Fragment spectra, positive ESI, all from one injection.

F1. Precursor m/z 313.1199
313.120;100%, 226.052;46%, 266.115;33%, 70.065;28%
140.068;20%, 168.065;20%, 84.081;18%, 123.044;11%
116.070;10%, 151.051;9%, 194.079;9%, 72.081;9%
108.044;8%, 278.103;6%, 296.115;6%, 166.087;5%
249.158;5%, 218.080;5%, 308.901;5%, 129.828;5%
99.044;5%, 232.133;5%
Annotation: By mass alone: 116.070 C5H10NO2+, 84.081 C5H10N+, 72.081 C4H10N+, 70.065 C4H8N+. Retention 77 s.

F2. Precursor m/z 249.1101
161.096;100% [C11H13O+ (loss of CH5NaO3)], 249.109;33% [C12H18NaO4+ (precursor)], 150.068;27% [C9H10O2+•], 147.080;24% [C10H11O+ (loss of C2H7NaO3)]
208.943;22%, 226.955;21%, 189.091;20% [C12H13O2+ (loss of H5NaO2)], 149.096;19% [C10H13O+ (loss of C2H5NaO3)]
232.061;17%, 191.070;15%, 133.101;15%, 184.133;14%
160.124;13%, 203.106;13%, 191.118;8%, 134.032;8%
195.102;8% [C11H15O3+ (loss of CH3NaO)], 84.960;7%, 190.134;7%, 114.103;7%
232.156;7%, 131.085;7% [C10H11+ (loss of C2H7NaO4)]
Annotation: Tentative composition C12H18NaO4+. Estimated probability 0.55. Retention 79 s.

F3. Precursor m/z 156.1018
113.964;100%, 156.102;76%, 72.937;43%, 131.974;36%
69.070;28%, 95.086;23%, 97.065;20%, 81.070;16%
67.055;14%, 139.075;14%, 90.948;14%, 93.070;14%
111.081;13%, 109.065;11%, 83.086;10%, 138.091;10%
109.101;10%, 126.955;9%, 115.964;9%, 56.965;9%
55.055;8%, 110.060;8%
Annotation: The ion is C8H14NO2+. Retention 79 s.

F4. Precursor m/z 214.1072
182.081;100% [C9H12NO3+ (loss of CH4O)], 155.070;94% [C8H11O3+ (loss of C2H5NO)], 151.076;26% [C9H11O2+ (loss of CH5NO2)], 169.050;19% [C8H9O4+ (loss of C2H7N)]
137.060;19% [C8H9O2+ (loss of C2H7NO2)], 197.080;18% [C10H13O4+ (loss of NH3)], 109.065;18% [C7H9O+ (loss of C3H7NO3)], 95.086;18% [C7H11+ (loss of C3H5NO4)]
81.070;18% [C6H9+ (loss of C4H7NO4)], 141.001;17%, 95.049;16% [C6H7O+ (loss of C4H9NO3)], 195.150;16%
123.081;15% [C8H11O+ (loss of C2H5NO3)], 169.086;14% [C9H13O3+ (loss of CH3NO)], 105.070;12% [C8H9+ (loss of C2H7NO4)], 93.070;12% [C7H9+ (loss of C3H7NO4)]
88.076;11% [C4H10NO+ (loss of C6H6O3)], 109.101;11% [C8H13+ (loss of C2H3NO4)], 69.070;11% [C5H9+ (loss of C5H7NO4)], 164.071;10% [C9H10NO2+ (loss of CH6O2)]
149.096;10%, 158.027;10%
Annotation: C10H16NO4+; most likely C10H15NO4 as [M+H]+. No structure assigned. Estimated probability 0.74. Retention 80 s.

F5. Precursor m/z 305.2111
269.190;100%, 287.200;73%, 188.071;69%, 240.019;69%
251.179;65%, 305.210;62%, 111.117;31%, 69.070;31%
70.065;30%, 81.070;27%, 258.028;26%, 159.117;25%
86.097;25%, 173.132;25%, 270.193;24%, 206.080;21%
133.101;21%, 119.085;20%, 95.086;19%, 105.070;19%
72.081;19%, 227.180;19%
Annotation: Losses from the precursor: H2O to 287.200, 2 H2O to 269.190, 3 H2O to 251.179. By mass alone: 159.117 C12H15+, 119.085 C9H11+, 111.117 C8H15+, 105.070 C8H9+, 95.086 C7H11+, 86.097 C5H12N+, 81.070 C6H9+, 72.081 C4H10N+, 70.065 C4H8N+, 69.070 C5H9+. Retention 81 s.

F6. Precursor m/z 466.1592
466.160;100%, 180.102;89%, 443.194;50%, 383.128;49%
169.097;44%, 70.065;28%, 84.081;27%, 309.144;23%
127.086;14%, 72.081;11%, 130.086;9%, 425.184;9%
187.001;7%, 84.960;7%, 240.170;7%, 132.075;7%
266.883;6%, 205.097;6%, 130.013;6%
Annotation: By mass alone: 84.081 C5H10N+, 72.081 C4H10N+, 70.065 C4H8N+. Retention 81 s.

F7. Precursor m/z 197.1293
197.128;100% [C10H17N2O2+ (precursor)], 174.985;49%, 134.096;38% [C9H12N+ (loss of CH5NO2)], 83.061;23% [C4H7N2+ (loss of C6H10O2)]
93.070;18% [C7H9+ (loss of C3H8N2O2)], 137.060;17% [C8H9O2+ (loss of C2H8N2)], 165.102;15% [C9H13N2O+ (loss of CH4O)], 151.087;15% [C8H11N2O+ (loss of C2H6O)]
109.065;12% [C7H9O+ (loss of C3H8N2O)], 151.075;11% [C9H11O2+ (loss of CH6N2)], 84.081;10% [C5H10N+ (loss of C5H7NO2)], 95.085;10% [C7H11+ (loss of C3H6N2O2)]
105.070;10% [C8H9+ (loss of C2H8N2O2)], 133.065;9% [C9H9O+ (loss of CH8N2O)], 70.065;9% [C4H8N+ (loss of C6H9NO2)], 123.080;8% [C8H11O+ (loss of C2H6N2O)]
152.070;8% [C8H10NO2+ (loss of C2H7N)], 126.955;8%, 113.964;8%, 81.070;8% [C6H9+ (loss of C4H8N2O2)]
124.076;8% [C7H10NO+ (loss of C3H7NO)], 180.101;7% [C10H14NO2+ (loss of NH3)]
Annotation: C10H17N2O2+; most likely C10H16N2O2 as [M+H]+. No structure assigned. Estimated probability 0.71. Retention 82 s.

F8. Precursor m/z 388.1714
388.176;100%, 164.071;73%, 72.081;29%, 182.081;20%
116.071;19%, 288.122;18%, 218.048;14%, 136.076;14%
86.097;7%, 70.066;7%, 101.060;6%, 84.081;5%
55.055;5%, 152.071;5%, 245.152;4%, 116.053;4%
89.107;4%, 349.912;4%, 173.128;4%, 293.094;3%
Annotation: By mass alone: 116.071 C5H10NO2+, 101.060 C5H9O2+, 89.107 C4H13N2+, 86.097 C5H12N+, 84.081 C5H10N+, 72.081 C4H10N+, 70.066 C4H8N+, 55.055 C4H7+. Retention 83 s.

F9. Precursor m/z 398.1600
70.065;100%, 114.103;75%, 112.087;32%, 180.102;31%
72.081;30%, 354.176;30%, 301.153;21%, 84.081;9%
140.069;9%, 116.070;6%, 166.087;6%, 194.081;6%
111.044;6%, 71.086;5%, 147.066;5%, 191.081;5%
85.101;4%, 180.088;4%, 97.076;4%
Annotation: By mass alone: 116.070 C5H10NO2+, 84.081 C5H10N+, 72.081 C4H10N+, 71.086 C5H11+, 70.065 C4H8N+. Retention 84 s.

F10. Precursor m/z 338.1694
338.170;100% [C16H24N3O5+ (precursor)], 164.071;45% [C9H10NO2+ (loss of C7H14N2O3)], 72.081;41% [C4H10N+], 182.081;28% [C9H12NO3+ (loss of C7H12N2O2)]
86.097;23% [C5H12N+], 70.065;21% [C4H8N+], 84.081;19% [C5H10N+], 104.053;12%
101.060;11% [C5H9O2+], 110.071;10% [C5H8N3+], 56.050;10% [C3H6N+], 238.118;9% [C11H16N3O3+ (loss of C5H8O2)]
176.082;8% [C9H10N3O+ (loss of C7H14O4)], 55.055;8% [C4H7+], 84.044;8% [C4H6NO+], 184.170;7%
116.070;6% [C5H10NO2+], 129.103;6% [C6H13N2O+], 154.087;6% [C8H12NO2+ (loss of C8H12N2O3)], 203.106;5% [C13H15O2+ (loss of C3H9N3O3)]
137.107;5% [C8H13N2+], 109.064;5% [C7H9O+]
Annotation: C16H24N3O5+; most likely C16H23N3O5 as [M+H]+. No structure assigned. A better scan would help confirm this. Estimated probability 0.75. Retention 84 s.

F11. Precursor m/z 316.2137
86.097;100% [C5H12N+], 216.123;95% [C10H18NO4+ (loss of C6H12O)], 316.212;89% [C16H30NO5+ (precursor)], 149.060;62% [C9H9O2+ (loss of C7H21NO3)]
70.066;35% [C4H8N+], 204.088;32%, 199.180;30%, 176.092;24% [C7H14NO4+ (loss of C9H16O)]
84.081;23% [C5H10N+], 166.086;21% [C9H12NO2+ (loss of C7H18O3)], 72.081;12% [C4H10N+], 212.092;12%
72.045;12% [C3H6NO+], 217.122;12% [C14H17O2+ (loss of C2H13NO3)], 159.065;11% [C7H11O4+ (loss of C9H19NO)], 140.034;11% [C6H6NO3+ (loss of C10H24O2)]
116.071;10% [C5H10NO2+], 216.087;10% [C9H14NO5+ (loss of C7H16)], 165.067;9%, 119.085;9% [C9H11+ (loss of C7H19NO5)]
135.081;9% [C9H11O+ (loss of C7H19NO4)], 105.034;9% [C7H5O+]
Annotation: C16H30NO5+; most likely C16H29NO5 as [M+H]+. No structure assigned. A better scan would help confirm this. Estimated probability 0.71. Retention 85 s.
Structure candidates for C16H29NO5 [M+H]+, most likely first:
COC(=O)CCC(=O)OCCN1C(C)(C)CC(O)CC1(C)C, p=0.35
C=C(CC(=O)OC)OOCCN1C(C)(C)CC(O)CC1(C)C, p=0.03
other, p=0.62

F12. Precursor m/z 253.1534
253.155;100% [C13H21N2O3+ (precursor)], 137.107;39% [C8H13N2+ (loss of C5H8O3)], 104.107;20% [C5H14NO+ (loss of C8H7NO2)], 236.129;16% [C13H18NO3+ (loss of NH3)]
84.081;14% [C5H10N+ (loss of C8H11NO3)], 86.097;11% [C5H12N+ (loss of C8H9NO3)], 120.080;6% [C8H10N+ (loss of C5H11NO3)], 222.113;6% [C12H16NO3+ (loss of CH5N)]
72.081;6% [C4H10N+ (loss of C9H11NO3)], 70.066;6% [C4H8N+ (loss of C9H13NO3)], 235.095;5%, 193.133;5% [C11H17N2O+ (loss of C2H4O2)]
116.070;5% [C5H10NO2+ (loss of C8H11NO)], 192.115;5% [C12H16O2+•], 194.081;4% [C10H12NO3+ (loss of C3H9N)], 167.119;4% [C9H15N2O+ (loss of C4H6O2)]
56.965;4%, 109.101;4% [C8H13+ (loss of C5H8N2O3)], 81.070;4% [C6H9+ (loss of C7H12N2O3)], 101.060;4% [C5H9O2+ (loss of C8H12N2O)]
95.085;4% [C7H11+ (loss of C6H10N2O3)], 230.996;3%
Annotation: Tentative composition C13H21N2O3+. A better scan would help confirm this. Estimated probability 0.58. Retention 85 s.
Structure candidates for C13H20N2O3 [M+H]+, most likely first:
NCCCCNC(Cc1ccc(O)cc1)C(=O)O, p=0.30
other, p=0.70

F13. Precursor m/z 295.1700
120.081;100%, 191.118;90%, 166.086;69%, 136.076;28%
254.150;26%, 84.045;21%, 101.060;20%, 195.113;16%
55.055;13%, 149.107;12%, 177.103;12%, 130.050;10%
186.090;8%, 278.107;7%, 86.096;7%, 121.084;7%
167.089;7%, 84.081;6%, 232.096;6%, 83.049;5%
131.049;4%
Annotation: Tentative formulas, best first: C12H27N2O4S+ 0.10. By mass alone: 149.107 C9H13N2+, 120.081 C8H10N+, 86.096 C5H12N+, 84.081 C5H10N+, 84.045 C4H6NO+, 55.055 C4H7+. Retention 85 s.

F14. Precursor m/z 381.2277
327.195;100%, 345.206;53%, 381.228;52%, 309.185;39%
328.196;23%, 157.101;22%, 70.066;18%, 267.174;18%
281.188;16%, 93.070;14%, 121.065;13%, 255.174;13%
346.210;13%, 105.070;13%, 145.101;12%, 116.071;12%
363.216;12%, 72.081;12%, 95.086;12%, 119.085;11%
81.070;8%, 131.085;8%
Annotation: Tentative formulas, best first: C22H29N4O2+ 0.26. Losses from the precursor: H2O to 363.216, 2 H2O to 345.206, 3 H2O to 327.195. By mass alone: 157.101 C12H13+, 145.101 C11H13+, 131.085 C10H11+, 121.065 C8H9O+, 119.085 C9H11+, 116.071 C5H10NO2+, 105.070 C8H9+, 95.086 C7H11+, 93.070 C7H9+, 81.070 C6H9+, 72.081 C4H10N+, 70.066 C4H8N+. Retention 86 s.

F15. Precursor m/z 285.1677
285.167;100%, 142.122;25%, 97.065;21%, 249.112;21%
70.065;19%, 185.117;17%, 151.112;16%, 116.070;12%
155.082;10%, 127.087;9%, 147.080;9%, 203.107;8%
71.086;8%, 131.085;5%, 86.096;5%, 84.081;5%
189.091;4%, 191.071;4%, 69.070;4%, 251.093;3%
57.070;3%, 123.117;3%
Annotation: By mass alone: 131.085 C10H11+, 123.117 C9H15+, 86.096 C5H12N+, 84.081 C5H10N+, 71.086 C5H11+, 70.065 C4H8N+, 69.070 C5H9+, 57.070 C4H9+. Retention 86 s.

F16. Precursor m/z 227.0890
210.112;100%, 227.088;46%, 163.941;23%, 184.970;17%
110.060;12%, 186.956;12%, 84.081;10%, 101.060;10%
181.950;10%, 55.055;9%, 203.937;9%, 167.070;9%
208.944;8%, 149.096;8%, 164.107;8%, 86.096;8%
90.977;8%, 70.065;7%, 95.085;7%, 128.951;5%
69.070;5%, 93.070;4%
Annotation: By mass alone: 95.085 C7H11+, 84.081 C5H10N+, 70.065 C4H8N+, 55.055 C4H7+. Retention 87 s.

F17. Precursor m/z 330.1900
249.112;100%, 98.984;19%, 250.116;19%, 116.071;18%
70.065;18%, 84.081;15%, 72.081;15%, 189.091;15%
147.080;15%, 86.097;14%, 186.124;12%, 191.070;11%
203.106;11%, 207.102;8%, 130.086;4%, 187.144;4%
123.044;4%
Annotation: By mass alone: 116.071 C5H10NO2+, 86.097 C5H12N+, 84.081 C5H10N+, 72.081 C4H10N+, 70.065 C4H8N+. Retention 87 s.

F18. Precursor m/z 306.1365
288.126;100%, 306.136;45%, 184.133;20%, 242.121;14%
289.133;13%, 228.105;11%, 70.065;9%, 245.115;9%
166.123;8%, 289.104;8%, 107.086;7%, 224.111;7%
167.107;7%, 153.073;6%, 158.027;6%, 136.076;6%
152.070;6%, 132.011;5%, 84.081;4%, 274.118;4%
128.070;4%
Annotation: Tentative formulas, best first: C13H24NO5S+ 0.86. Top candidate: [M+H]+ of C13H23NO5S. Assuming C13H24NO5S+: fragment formulas: 288.126 C13H22NO4S+, 242.121 C12H20NO2S+, 228.105 C11H18NO2S+, 224.111 C12H18NOS+, 184.133 C10H18NO2+, 167.107 C10H15O2+, 166.123 C10H16NO+, 158.027 C6H8NO2S+, 153.073 C9H13S+, 152.070 C8H10NO2+, 136.076 C8H10NO+, 132.011 C4H6NO2S+, 128.070 C6H10NO2+, 107.086 C8H11+, 84.081 C5H10N+, 70.065 C4H8N+. Losses from the precursor: H2O to 288.126, CH2O2 + H2O to 242.121. Retention 87 s.

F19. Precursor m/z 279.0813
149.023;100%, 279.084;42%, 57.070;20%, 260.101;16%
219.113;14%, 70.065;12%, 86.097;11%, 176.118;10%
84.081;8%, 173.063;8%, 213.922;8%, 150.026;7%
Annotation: By mass alone: 84.081 C5H10N+, 70.065 C4H8N+, 57.070 C4H9+. Retention 88 s.

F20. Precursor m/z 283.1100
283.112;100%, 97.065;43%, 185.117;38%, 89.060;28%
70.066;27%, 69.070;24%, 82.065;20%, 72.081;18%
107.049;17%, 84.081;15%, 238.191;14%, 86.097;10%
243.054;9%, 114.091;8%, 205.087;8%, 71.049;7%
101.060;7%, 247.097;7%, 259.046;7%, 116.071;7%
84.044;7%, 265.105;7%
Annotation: Tentative formulas, best first: C13H19N2O3S+ 0.15. By mass alone: 116.071 C5H10NO2+, 89.060 C4H9O2+, 86.097 C5H12N+, 84.081 C5H10N+, 84.044 C4H6NO+, 82.065 C5H8N+, 72.081 C4H10N+, 70.066 C4H8N+, 69.070 C5H9+. Retention 88 s.

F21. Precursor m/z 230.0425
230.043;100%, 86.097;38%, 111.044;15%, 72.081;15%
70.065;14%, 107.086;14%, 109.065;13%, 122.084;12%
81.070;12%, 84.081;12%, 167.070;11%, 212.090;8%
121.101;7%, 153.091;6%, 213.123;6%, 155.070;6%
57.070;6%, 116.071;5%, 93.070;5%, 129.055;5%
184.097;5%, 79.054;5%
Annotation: The ion is C10H9NNaO4+. This ion alone may not settle the call. Retention 88 s.

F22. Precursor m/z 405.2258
405.226;100% [C24H29N4O2+ (precursor)], 84.081;14% [C5H10N+], 120.081;14% [C8H10N+], 86.097;9% [C5H12N+]
70.065;8% [C4H8N+], 116.071;7% [C5H10NO2+], 72.081;5% [C4H10N+], 217.128;5%
130.086;5% [C6H12NO2+], 110.071;5% [C5H8N3+], 202.081;4%, 111.929;4%
96.043;4%, 133.917;4%, 57.070;4% [C4H9+], 66.926;4%
83.955;3%, 55.942;3%
Annotation: Tentative composition C24H29N4O2+. A better scan would help confirm this. Estimated probability 0.55. Retention 88 s.
Structure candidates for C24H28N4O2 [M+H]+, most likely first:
CCCN1CC=C2C(C#N)(C#N)C(N)=C(C)C(c3ccc(C(=O)OC)cc3)C2(C)C1, p=0.26
other, p=0.74

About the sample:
Source: Rattus norvegicus
Mass spectrometer: Q Exactive
Run details: material: feces
Title: ONR RatStudy
